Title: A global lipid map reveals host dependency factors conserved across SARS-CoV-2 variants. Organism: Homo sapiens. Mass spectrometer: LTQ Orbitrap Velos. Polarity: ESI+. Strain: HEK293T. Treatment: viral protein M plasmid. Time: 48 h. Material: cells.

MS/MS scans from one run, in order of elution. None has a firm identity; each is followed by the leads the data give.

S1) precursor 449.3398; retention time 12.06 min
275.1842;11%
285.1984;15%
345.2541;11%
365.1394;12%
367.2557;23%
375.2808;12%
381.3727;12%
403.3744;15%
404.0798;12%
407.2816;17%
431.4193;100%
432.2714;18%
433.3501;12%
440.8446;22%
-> Best ion formula, uncertain: C26H45N2O4+. A better scan would help confirm this. Much of the strong signal is not assigned to this ion.

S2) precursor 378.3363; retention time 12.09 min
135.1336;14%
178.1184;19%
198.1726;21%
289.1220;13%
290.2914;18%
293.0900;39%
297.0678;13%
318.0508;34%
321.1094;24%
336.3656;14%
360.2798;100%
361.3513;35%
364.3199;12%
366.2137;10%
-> Best ion formula, uncertain: C22H45NNaO2+. This ion alone may not settle the call. Much of the strong signal is not assigned to this ion.

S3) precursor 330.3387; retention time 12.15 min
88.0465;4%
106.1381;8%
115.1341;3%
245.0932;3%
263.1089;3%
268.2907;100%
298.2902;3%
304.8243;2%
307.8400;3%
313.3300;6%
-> Best ion formula, uncertain: C20H44NO2+. Much of the strong signal is not assigned to this ion.

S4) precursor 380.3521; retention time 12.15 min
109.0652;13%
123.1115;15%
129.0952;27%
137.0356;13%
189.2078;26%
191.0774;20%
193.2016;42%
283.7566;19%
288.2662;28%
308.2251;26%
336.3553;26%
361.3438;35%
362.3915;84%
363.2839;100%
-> Composition C22H47NNaO2+; not identified further. This ion alone may not settle the call. Much of the strong signal is not assigned to this ion.

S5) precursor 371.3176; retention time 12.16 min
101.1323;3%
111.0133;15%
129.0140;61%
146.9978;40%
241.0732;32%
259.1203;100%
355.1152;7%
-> Composition C22H43O4+; not identified further. A better scan would help confirm this. Much of the strong signal is not assigned to this ion.

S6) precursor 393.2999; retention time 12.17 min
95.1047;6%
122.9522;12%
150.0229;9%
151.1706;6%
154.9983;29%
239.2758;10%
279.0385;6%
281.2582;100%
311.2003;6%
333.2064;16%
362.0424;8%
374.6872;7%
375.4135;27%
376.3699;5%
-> Composition C22H42NaO4+; not identified further. This ion alone may not settle the call. Much of the strong signal is not assigned to this ion.

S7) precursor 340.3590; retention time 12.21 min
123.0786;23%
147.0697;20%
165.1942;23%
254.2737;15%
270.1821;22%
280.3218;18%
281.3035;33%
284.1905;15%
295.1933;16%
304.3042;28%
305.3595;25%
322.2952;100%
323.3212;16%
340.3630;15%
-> Best ion formula, uncertain: C22H46NO+. A better scan would help confirm this. Much of the strong signal is not assigned to this ion.

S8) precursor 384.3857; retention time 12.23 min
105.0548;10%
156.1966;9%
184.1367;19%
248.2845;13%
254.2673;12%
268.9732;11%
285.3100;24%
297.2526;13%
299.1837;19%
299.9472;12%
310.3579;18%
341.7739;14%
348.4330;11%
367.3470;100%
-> Composition C24H50NO2+; not identified further. Much of the strong signal is not assigned to this ion.
